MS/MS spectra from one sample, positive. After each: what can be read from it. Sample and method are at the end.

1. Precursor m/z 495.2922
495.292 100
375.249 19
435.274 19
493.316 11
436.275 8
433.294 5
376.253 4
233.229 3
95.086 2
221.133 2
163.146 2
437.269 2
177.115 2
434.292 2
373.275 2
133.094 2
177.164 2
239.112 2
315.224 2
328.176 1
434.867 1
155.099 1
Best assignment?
Best ion formula, uncertain: C25H44NaO8+. Elutes at 6.7 min.
Assigned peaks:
495.292 precursor
435.274 C25H39O6+ (loss of H5NaO2)
433.294 C24H42NaO5+ (loss of CH2O3)
375.249 C21H36NaO4+
373.275 C24H37O3+
239.112 C9H19O7+
221.133 C17H17+
177.164 C13H21+
95.086 C7H11+

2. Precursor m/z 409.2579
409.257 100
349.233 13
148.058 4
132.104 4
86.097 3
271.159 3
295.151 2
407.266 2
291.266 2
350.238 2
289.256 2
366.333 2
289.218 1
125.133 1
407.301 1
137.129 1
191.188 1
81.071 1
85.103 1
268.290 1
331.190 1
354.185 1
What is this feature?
Fragments with one fitting formula: 81.071 C6H9+. Elutes at 6.7 min.

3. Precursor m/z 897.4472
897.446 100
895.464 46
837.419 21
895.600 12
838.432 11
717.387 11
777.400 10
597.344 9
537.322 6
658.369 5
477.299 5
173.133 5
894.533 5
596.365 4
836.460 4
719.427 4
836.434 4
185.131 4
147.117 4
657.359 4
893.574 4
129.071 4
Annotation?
Best ion formula, uncertain: C43H70NaO18+. A better scan would help confirm this. Elutes at 6.7 min.
Assigned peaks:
897.446 precursor
837.419 C41H66NaO16+ (loss of C2H4O2)
719.427 C38H64NaO11+
658.369 C35H55NaO10+•
657.359 C35H54NaO10+
185.131 C14H17+
173.133 C13H17+
147.117 C11H15+

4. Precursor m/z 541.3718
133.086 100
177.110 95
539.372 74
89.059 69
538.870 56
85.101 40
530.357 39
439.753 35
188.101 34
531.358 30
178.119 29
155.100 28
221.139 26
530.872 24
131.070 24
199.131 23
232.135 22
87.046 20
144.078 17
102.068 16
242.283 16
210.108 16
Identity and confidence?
Best ion formula, uncertain: C30H53O8+. A better scan would help confirm this. Elutes at 6.8 min.

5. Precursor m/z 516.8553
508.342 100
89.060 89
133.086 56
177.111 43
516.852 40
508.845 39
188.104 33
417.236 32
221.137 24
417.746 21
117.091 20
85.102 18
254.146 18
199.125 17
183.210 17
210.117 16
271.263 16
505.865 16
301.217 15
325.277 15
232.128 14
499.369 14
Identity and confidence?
Fragments with one fitting formula: 133.086 C6H13O3+, 117.091 C6H13O2+, 89.060 C4H9O2+. Elutes at 6.8 min.

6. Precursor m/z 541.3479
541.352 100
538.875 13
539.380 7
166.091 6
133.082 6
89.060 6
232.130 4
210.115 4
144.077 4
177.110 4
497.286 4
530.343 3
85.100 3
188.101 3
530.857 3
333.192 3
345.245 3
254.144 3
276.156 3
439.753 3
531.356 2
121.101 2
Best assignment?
Fragments with one fitting formula: 121.101 C9H13+, 89.060 C4H9O2+, 85.100 C6H13+. Elutes at 6.8 min.

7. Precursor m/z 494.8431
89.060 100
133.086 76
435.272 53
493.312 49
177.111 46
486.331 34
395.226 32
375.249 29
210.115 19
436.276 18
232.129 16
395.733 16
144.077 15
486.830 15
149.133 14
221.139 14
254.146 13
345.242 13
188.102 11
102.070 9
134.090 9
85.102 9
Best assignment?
Fragments with one fitting formula: 149.133 C11H17+, 89.060 C4H9O2+, 85.102 C6H13+. Elutes at 6.8 min.

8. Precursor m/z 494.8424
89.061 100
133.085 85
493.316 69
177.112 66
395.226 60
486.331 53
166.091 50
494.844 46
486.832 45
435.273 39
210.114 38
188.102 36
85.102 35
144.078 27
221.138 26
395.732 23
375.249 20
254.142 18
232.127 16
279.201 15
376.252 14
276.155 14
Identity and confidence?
Fragments with one fitting formula: 85.102 C6H13+. Elutes at 6.8 min.

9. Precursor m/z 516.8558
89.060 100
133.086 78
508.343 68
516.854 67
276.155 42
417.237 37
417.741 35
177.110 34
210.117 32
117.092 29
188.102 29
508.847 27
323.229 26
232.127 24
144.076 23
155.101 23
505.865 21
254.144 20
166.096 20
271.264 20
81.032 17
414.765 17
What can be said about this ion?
Fragments with one fitting formula: 166.096 C8H12N3O+, 89.060 C4H9O2+. Elutes at 6.8 min.

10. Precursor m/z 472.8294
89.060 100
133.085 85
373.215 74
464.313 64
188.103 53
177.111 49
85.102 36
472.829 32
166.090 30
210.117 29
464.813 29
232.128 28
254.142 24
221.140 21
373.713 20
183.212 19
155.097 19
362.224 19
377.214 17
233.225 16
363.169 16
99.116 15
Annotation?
Fragments with one fitting formula: 99.116 C7H15+, 89.060 C4H9O2+. Elutes at 6.8 min.

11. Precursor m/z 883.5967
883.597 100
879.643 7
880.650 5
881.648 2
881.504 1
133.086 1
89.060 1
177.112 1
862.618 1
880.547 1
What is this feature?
Best ion formula, uncertain: C43H88NaO16+. Another ion of the same compound would help confirm this. Elutes at 6.8 min.

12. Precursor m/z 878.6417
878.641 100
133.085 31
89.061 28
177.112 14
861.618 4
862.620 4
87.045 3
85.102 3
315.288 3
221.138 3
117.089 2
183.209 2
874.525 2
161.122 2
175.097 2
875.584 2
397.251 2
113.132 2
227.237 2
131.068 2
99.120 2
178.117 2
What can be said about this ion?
Best ion formula, uncertain: C43H92NO16+. Elutes at 6.8 min.
Assigned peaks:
878.641 precursor
861.618 C43H89O16+ (loss of NH3)
397.251 C29H33O+
315.288 C19H39O3+
227.237 C15H31O+
221.138 C10H21O5+
177.112 C8H17O4+
133.085 C6H13O3+
113.132 C8H17+
87.045 C4H7O2+
Structure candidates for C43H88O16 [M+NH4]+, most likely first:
36% CCCCCCCCCCCCCOCCOCCOCCOCCOCCOCCOCCOCCOCCOCCOCCOCCOCCOCCOCCO
7% CC(C)CCCCCCCCCCOCCOCCOCCOCCOCCOCCOCCOCCOCCOCCOCCOCCOCCOCCOCCO
57% other

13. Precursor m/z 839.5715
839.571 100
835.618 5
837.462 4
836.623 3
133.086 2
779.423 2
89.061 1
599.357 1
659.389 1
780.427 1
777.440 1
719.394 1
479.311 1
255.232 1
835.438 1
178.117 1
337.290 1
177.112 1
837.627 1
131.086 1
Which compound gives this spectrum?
Best ion formula, uncertain: C41H84NaO15+. Another ion of the same compound would help confirm this. Elutes at 6.8 min.

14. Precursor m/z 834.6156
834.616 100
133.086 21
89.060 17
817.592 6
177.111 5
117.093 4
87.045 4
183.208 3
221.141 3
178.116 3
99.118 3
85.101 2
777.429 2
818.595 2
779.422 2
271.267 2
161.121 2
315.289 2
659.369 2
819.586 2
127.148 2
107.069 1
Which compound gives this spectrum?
C41H88NO15+; most likely C41H84O15 as [M+NH4]+. No structure assigned. A better scan would help confirm this. Elutes at 6.8 min.
Assigned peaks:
834.616 precursor
315.289 C19H39O3+
221.141 C13H19NO2+•
177.111 C8H17O4+
133.086 C6H13O3+
127.148 C9H19+
107.069 C4H11O3+
89.060 C4H9O2+
87.045 C4H7O2+
85.101 C6H13+
Structure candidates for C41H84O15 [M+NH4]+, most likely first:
30% CCCCCCCCCCCCCOCCOCCOCCOCCOCCOCCOCCOCCOCCOCCOCCOCCOCCOCCO
70% other

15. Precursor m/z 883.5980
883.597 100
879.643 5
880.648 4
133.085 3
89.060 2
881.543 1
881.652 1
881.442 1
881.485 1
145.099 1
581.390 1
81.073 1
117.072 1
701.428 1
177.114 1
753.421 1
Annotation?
Best ion formula, uncertain: C43H88NaO16+. Another ion of the same compound would help confirm this. Elutes at 6.8 min.

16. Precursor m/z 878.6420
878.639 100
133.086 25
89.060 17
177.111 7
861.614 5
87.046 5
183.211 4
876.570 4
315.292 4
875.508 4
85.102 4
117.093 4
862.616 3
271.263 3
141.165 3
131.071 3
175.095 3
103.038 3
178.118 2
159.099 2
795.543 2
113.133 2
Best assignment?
Best ion formula, uncertain: C43H92NO16+. Elutes at 6.8 min.
Assigned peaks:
878.639 precursor
861.614 C43H89O16+ (loss of NH3)
315.292 C22H37N+•
271.263 C17H35O2+
183.211 C13H27+
177.111 C8H17O4+
175.095 C8H15O4+
133.086 C6H13O3+
113.133 C8H17+
103.038 C4H7O3+
89.060 C4H9O2+
Structure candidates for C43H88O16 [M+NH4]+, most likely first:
39% CCCCCCCCCCCCCOCCOCCOCCOCCOCCOCCOCCOCCOCCOCCOCCOCCOCCOCCOCCO
61% other

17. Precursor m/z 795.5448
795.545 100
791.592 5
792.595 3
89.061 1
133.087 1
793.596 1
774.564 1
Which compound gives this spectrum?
Best ion formula, uncertain: C39H80NaO14+. Another ion of the same compound would help confirm this. Elutes at 6.9 min.

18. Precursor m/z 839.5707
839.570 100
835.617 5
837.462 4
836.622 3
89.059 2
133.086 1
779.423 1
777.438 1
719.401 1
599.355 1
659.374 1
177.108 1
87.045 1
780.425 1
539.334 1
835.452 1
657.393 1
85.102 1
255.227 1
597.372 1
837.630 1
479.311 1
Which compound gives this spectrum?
Best ion formula, uncertain: C41H84NaO15+. Another ion of the same compound would help confirm this. Elutes at 6.9 min.

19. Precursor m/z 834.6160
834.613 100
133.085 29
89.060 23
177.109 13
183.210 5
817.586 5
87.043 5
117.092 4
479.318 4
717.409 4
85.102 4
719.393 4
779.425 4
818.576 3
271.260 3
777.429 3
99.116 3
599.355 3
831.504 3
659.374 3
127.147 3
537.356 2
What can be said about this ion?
C41H88NO15+; most likely C41H84O15 as [M+NH4]+. No structure assigned. A better scan would help confirm this. Elutes at 6.9 min.
Assigned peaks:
834.613 precursor
818.576 C40H84NO15+ (loss of CH4)
817.586 C41H85O15+ (loss of NH3)
271.260 C17H35O2+
183.210 C13H27+
133.085 C6H13O3+
99.116 C7H15+
89.060 C4H9O2+
87.043 C4H7O2+
Structure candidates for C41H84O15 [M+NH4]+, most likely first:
30% CCCCCCCCCCCCCOCCOCCOCCOCCOCCOCCOCCOCCOCCOCCOCCOCCOCCOCCO
70% other

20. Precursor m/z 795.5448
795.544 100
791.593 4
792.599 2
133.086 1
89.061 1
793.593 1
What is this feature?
Composition C39H80NaO14+; not identified further. Another ion of the same compound would help confirm this. Elutes at 6.9 min.

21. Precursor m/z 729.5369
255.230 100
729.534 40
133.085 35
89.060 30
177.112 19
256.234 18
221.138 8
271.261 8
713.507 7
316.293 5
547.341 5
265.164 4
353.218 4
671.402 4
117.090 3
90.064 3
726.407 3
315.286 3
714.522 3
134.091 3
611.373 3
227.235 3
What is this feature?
C37H77O13+; most likely C37H76O13 as [M+H]+. No structure assigned. Elutes at 6.9 min.
Assigned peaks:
729.534 precursor
271.261 C17H35O2+
265.164 C12H25O6+
255.230 C16H31O2+
221.138 C10H21O5+
177.112 C8H17O4+
133.085 C6H13O3+
89.060 C4H9O2+
Structure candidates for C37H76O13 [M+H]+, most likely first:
30% CCCCCCCCCCCCCOCCOCCOCCOCCOCCOCCOCCOCCOCCOCCOCCOCCO
70% other

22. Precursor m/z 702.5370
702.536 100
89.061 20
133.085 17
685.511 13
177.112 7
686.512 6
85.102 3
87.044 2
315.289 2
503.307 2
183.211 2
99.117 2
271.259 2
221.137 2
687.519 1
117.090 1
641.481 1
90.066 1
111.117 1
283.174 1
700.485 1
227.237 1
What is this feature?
[M+NH4]+ of C35H72O12; a weak lead is CCCCCCCCCCCCCOCCOCCOCCOCCOCCOCCOCCOCCOCCOCCOCCO or something close to it. Elutes at 6.9 min.
Assigned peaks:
702.536 precursor
685.511 C35H73O12+ (loss of NH3)
641.481 C33H69O11+ (loss of C2H7NO)
503.307 C22H47O12+
315.289 C19H39O3+
283.174 C12H27O7+
227.237 C15H31O+
221.137 C10H21O5+
183.211 C13H27+
177.112 C8H17O4+
133.085 C6H13O3+
117.090 C6H13O2+
111.117 C8H15+
99.117 C7H15+
89.061 C4H9O2+
87.044 C4H7O2+
85.102 C6H13+
Structure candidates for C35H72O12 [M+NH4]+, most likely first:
41% CCCCCCCCCCCCCOCCOCCOCCOCCOCCOCCOCCOCCOCCOCCOCCO
7% CC(C)CCCCCCCCCCOCCOCCOCCOCCOCCOCCOCCOCCOCCOCCOCCO
52% other

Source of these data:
Source: Homo sapiens
Mass spectrometer: maXis impact HD
Sample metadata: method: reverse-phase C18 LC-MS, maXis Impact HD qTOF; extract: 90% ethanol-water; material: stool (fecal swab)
Dataset: American Gut Phase 1 - Metabolomics
Accession: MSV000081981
